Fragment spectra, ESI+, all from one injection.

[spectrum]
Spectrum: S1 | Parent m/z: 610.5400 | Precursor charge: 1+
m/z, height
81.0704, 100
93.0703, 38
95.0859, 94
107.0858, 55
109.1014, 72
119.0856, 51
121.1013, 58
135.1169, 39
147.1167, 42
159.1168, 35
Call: Small ions: 159.1168 C12H15+, 147.1167 C11H15+, 119.0856 C9H11+, 109.1014 C8H13+, 107.0858 C8H11+, 95.0859 C7H11+, 93.0703 C7H9+, 81.0704 C6H9+. No confident formula. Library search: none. Elutes at 524 s.

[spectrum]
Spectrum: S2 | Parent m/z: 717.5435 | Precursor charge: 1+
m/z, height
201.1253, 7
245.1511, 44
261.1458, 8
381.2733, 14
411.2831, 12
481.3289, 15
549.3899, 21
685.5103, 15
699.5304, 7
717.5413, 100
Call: No confident formula. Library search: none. Elutes at 525 s.

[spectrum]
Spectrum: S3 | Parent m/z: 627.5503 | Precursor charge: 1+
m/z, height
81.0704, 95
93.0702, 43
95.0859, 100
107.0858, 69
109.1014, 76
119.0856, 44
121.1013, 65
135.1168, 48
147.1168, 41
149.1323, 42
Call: Small ions: 149.1323 C11H17+, 147.1168 C11H15+, 119.0856 C9H11+, 109.1014 C8H13+, 107.0858 C8H11+, 95.0859 C7H11+, 93.0702 C7H9+, 81.0704 C6H9+. No confident formula. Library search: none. Elutes at 525 s.

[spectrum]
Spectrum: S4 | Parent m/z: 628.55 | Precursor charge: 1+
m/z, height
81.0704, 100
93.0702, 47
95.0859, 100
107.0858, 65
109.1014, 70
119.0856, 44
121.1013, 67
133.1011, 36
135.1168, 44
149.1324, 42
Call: Small ions: 149.1324 C11H17+, 133.1011 C10H13+, 119.0856 C9H11+, 109.1014 C8H13+, 107.0858 C8H11+, 95.0859 C7H11+, 93.0702 C7H9+, 81.0704 C6H9+. No confident formula. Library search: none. Elutes at 525 s.

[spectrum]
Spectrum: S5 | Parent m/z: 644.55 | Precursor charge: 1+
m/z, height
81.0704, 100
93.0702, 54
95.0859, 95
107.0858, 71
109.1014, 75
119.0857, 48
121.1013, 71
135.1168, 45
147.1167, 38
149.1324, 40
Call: Small ions: 149.1324 C11H17+, 147.1167 C11H15+, 119.0857 C9H11+, 109.1014 C8H13+, 107.0858 C8H11+, 95.0859 C7H11+, 93.0702 C7H9+, 81.0704 C6H9+. No confident formula. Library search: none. Elutes at 525 s.

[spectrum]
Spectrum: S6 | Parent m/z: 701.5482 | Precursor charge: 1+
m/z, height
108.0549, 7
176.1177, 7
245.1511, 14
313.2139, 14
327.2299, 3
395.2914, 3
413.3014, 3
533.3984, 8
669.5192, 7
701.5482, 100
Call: No confident formula. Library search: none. Elutes at 525 s.

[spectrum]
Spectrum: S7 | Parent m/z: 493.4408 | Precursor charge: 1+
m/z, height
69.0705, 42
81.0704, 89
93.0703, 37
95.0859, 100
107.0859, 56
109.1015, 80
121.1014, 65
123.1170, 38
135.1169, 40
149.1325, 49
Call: Small ions: 149.1325 C11H17+, 123.1170 C9H15+, 109.1015 C8H13+, 107.0859 C8H11+, 95.0859 C7H11+, 93.0703 C7H9+, 81.0704 C6H9+. No confident formula. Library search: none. Elutes at 525 s.

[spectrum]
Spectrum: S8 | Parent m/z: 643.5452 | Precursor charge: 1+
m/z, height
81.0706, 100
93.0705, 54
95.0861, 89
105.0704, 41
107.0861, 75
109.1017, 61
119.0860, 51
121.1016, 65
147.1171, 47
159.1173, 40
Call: Small ions: 159.1173 C12H15+, 147.1171 C11H15+, 119.0860 C9H11+, 109.1017 C8H13+, 107.0861 C8H11+, 105.0704 C8H9+. No confident formula. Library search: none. Elutes at 526 s.

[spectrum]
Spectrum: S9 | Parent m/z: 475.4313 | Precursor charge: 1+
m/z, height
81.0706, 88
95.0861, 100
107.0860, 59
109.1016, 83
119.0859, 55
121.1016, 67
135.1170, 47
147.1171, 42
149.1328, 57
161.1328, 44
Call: Small ions: 161.1328 C12H17+, 149.1328 C11H17+, 147.1171 C11H15+, 119.0859 C9H11+, 109.1016 C8H13+, 107.0860 C8H11+. No confident formula. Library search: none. Elutes at 526 s.

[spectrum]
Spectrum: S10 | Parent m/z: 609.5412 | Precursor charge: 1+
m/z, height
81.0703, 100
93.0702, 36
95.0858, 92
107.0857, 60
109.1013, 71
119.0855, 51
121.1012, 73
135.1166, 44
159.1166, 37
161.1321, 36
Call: Small ions: 159.1166 C12H15+, 119.0855 C9H11+, 109.1013 C8H13+, 107.0857 C8H11+, 95.0858 C7H11+, 93.0702 C7H9+, 81.0703 C6H9+. No confident formula. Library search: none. Elutes at 526 s.

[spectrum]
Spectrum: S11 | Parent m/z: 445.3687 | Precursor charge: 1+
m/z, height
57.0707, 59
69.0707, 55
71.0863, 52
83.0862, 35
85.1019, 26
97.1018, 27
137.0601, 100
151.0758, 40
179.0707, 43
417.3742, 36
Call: Small ions: 151.0758 C9H11O2+, 137.0601 C8H9O2+. No confident formula. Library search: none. Elutes at 527 s.

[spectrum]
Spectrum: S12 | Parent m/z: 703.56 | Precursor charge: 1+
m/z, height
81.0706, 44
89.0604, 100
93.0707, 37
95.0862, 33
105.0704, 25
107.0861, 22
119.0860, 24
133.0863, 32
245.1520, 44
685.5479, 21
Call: Small ions: 133.0863 C6H13O3+, 119.0860 C9H11+, 105.0704 C8H9+. No confident formula. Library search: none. Elutes at 527 s.

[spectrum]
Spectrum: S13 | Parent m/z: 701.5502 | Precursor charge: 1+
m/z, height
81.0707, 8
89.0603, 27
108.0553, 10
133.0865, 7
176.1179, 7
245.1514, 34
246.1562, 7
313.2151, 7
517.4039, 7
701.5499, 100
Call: Small ions: 108.0553 C5H6N3+, 89.0603 C4H9O2+. No confident formula. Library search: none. Elutes at 527 s.

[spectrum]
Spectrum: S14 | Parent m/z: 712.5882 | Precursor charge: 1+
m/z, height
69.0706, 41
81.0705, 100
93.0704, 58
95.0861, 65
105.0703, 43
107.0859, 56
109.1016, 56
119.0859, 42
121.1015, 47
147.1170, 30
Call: Small ions: 147.1170 C11H15+, 119.0859 C9H11+, 109.1016 C8H13+, 107.0859 C8H11+, 105.0703 C8H9+, 95.0861 C7H11+, 93.0704 C7H9+. No confident formula. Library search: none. Elutes at 527 s.

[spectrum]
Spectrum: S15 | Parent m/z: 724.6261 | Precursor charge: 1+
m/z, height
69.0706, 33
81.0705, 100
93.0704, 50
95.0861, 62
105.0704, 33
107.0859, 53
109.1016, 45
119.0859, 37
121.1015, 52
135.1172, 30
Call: Small ions: 119.0859 C9H11+, 109.1016 C8H13+, 107.0859 C8H11+, 105.0704 C8H9+, 95.0861 C7H11+. No confident formula. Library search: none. Elutes at 527 s.

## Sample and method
Organism: Euphorbiaceae
Acquired on: Q-Exactive Plus
Preparation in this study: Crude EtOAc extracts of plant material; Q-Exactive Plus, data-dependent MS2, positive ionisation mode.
Method: Q-Exactive Plus, ddMS2, positive mode
Material: plant crude extract
Setting: New Caledonia
Extract: ethyl acetate
Dataset: New Caledonian Euphorbiaceae part1
